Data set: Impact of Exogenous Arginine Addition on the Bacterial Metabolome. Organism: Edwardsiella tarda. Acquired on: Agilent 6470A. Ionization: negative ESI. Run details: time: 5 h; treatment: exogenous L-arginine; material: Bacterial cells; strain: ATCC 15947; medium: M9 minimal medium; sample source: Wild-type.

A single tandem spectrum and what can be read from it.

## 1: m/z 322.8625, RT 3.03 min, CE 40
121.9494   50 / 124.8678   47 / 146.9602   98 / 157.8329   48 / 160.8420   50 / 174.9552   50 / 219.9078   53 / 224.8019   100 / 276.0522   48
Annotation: Likely inorganic or metal-containing ion. The spectrum may be mixed.
